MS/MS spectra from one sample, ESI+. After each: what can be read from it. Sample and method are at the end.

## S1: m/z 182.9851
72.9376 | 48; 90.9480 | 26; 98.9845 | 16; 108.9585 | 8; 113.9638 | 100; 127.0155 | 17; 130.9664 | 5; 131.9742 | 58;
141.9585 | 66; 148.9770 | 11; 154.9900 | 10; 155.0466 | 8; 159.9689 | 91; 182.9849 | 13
Likely inorganic or metal-containing ion. Confidence 0.80. It comes off at 483 s.

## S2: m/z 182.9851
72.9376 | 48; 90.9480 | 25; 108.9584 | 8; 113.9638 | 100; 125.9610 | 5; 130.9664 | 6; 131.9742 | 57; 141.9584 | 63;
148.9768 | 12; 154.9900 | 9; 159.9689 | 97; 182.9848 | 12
Likely inorganic or metal-containing ion. Confidence 0.80. It comes off at 453 s.

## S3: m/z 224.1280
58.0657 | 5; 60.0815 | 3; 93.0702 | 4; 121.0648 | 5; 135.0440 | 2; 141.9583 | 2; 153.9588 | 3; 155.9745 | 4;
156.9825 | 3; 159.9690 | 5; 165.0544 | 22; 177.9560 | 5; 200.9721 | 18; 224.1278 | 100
Tentative composition C12H18NO3+. It comes off at 419 s.

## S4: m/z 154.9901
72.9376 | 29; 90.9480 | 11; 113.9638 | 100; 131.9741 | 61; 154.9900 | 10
Likely inorganic or metal-containing ion. Confidence 0.80. It comes off at 550 s.

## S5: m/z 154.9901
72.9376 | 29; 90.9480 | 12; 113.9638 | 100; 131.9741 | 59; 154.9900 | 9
Likely inorganic or metal-containing ion. Confidence 0.80. It comes off at 503 s.

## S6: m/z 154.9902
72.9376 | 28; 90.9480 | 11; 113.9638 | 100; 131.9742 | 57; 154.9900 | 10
Likely inorganic or metal-containing ion. Confidence 0.80. It comes off at 573 s.

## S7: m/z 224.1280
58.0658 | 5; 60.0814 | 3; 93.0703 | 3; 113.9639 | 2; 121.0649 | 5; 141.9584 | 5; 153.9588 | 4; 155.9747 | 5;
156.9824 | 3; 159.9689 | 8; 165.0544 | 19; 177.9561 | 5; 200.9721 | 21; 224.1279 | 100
Tentative composition C12H18NO3+. It comes off at 480 s.

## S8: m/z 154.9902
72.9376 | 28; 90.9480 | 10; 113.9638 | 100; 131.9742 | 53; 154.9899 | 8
Likely inorganic or metal-containing ion. Confidence 0.80. It comes off at 562 s.

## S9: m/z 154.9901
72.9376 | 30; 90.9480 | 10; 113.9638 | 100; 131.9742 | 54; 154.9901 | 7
Likely inorganic or metal-containing ion. Confidence 0.80. It comes off at 517 s.

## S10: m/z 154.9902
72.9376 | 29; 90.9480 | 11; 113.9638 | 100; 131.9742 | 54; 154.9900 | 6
Likely inorganic or metal-containing ion. Confidence 0.80. It comes off at 434 s.

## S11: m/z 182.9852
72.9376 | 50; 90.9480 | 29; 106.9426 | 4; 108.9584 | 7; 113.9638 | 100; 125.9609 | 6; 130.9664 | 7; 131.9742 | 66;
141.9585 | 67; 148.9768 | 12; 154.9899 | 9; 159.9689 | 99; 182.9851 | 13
Likely inorganic or metal-containing ion. Confidence 0.80. It comes off at 440 s.

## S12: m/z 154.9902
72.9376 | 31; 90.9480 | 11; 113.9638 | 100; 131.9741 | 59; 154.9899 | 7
Likely inorganic or metal-containing ion. Confidence 0.80. It comes off at 423 s.

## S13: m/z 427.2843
95.0859 | 14 (C7H11+); 121.1012 | 13; 123.0804 | 6 (C8H11O+); 139.1116 | 25 (C9H15O+); 157.1221 | 70 (C9H17O2+); 211.1472 | 11 (C16H19+); 251.1797 | 8 (C19H23+); 253.1941 | 8 (C19H25+);
267.1739 | 100 (C19H23O+); 269.1899 | 25 (C19H25O+); 271.2043 | 7; 391.3005 | 7; 409.2695 | 9; 409.3144 | 42
Tentative composition C27H39O4+. Confidence 0.74. It comes off at 563 s.

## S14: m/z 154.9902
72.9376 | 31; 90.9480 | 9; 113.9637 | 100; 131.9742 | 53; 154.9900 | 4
Likely inorganic or metal-containing ion. Confidence 0.80. It comes off at 412 s.

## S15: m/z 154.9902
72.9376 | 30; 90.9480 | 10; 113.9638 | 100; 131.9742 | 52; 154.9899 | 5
Likely inorganic or metal-containing ion. Confidence 0.80. It comes off at 482 s.

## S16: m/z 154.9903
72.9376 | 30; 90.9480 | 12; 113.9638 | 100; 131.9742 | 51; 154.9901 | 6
Likely inorganic or metal-containing ion. Confidence 0.80. It comes off at 471 s.

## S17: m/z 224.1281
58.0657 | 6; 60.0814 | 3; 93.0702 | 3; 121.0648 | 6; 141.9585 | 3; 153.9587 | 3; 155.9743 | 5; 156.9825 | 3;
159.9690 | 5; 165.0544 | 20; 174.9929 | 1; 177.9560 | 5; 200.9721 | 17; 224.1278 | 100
Tentative composition C12H18NO3+. It comes off at 469 s.

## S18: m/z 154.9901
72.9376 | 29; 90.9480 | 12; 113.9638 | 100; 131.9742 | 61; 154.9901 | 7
Likely inorganic or metal-containing ion. Confidence 0.80. It comes off at 460 s.

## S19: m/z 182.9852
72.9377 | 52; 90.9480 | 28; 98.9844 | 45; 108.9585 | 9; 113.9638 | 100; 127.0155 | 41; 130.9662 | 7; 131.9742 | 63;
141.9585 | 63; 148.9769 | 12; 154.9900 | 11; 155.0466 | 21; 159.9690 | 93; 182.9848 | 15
Reads as iron adduct ion (FeC5H7N2O2+). Confidence 0.93. It comes off at 506 s.

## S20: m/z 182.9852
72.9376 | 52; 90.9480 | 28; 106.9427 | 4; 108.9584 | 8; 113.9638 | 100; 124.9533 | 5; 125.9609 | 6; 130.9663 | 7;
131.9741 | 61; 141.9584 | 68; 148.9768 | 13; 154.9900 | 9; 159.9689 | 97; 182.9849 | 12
Likely inorganic or metal-containing ion. Confidence 0.80. It comes off at 418 s.

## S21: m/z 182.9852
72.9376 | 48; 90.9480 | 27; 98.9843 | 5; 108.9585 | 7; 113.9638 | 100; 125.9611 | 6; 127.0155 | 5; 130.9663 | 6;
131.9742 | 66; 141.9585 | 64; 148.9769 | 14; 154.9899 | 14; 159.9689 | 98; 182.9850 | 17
Likely inorganic or metal-containing ion. Confidence 0.80. It comes off at 560 s.

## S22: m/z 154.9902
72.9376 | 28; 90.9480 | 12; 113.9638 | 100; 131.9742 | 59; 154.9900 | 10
Likely inorganic or metal-containing ion. Confidence 0.80. It comes off at 539 s.

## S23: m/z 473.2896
147.1165 | 16 (C11H15+); 171.0800 | 14 (C12H11O+); 175.1115 | 9 (C12H15O+); 265.1582 | 100 (C19H21O+); 283.1687 | 50 (C19H23O2+)
Likely formula C28H40O6 ([M+H]+, ion C28H41O6+). Likely class: Steroids and steroid derivatives. Confidence 0.81. It comes off at 465 s.

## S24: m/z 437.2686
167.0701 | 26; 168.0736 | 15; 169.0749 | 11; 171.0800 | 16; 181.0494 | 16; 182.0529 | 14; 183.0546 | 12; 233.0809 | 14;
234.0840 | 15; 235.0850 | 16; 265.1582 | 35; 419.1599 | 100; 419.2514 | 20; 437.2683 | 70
The ion is C28H37O4+. This ion alone may not settle the call. Much of the strong signal is not assigned to this ion. It comes off at 477 s.

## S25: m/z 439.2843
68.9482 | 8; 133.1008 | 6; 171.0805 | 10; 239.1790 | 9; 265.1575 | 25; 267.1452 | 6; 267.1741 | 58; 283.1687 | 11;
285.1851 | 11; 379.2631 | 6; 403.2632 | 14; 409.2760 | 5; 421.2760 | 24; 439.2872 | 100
Mass differences fit 2 H2O to 403.2632, C2H4O2 to 379.2631. Small ions: 133.1008 C10H13+. It comes off at 520 s.

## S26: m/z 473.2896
147.1166 | 25 (C11H15+); 149.1324 | 7 (C11H17+); 171.0801 | 12 (C12H11O+); 175.1116 | 7 (C12H15O+); 265.1582 | 100 (C19H21O+); 267.1742 | 7 (C19H23O+); 283.1691 | 48 (C19H23O2+); 455.2792 | 5 (C28H39O5+ (loss of H2O));
473.2911 | 9 (precursor)
Likely formula C28H40O6 ([M+H]+, ion C28H41O6+). Confidence 0.81. It comes off at 454 s.

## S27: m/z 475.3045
267.1744 | 12 (C19H23O+); 283.1685 | 15 (C19H23O2+); 285.1846 | 100 (C19H25O2+); 315.1582 | 19 (C19H23O4+); 401.2675 | 7 (C25H37O4+ (loss of C3H6O2))
Tentative composition C28H43O6+. Confidence 0.82. It comes off at 567 s.

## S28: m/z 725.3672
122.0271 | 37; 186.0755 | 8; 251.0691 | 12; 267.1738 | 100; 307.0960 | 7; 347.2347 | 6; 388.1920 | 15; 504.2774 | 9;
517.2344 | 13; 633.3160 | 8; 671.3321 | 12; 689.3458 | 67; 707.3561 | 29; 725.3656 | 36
Mass differences fit H2O to 707.3561, 2 H2O to 689.3458. It comes off at 479 s.

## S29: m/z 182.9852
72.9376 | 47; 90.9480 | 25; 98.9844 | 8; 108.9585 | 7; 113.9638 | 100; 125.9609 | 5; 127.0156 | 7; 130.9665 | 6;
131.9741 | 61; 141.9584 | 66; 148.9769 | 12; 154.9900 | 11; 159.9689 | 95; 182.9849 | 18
Likely inorganic or metal-containing ion. Confidence 0.80. It comes off at 531 s.

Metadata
Species: Solanum capsicoides
Acquired on: Q Exactive Plus
Preparation in this study: Herbarium plant material extracted; LC-MS/MS on Q Exactive Plus in positive mode.
Study design: Herbarium leaf specimens from 15 Solanum species were profiled by untargeted LC-MS/MS. The design is a survey of species chemistry, with no treatment groups.
Sample: method: positive mode, Q Exactive Plus; material: herbarium plant specimen
Data set: RFA Herbarium Solanum samples 2018
MassIVE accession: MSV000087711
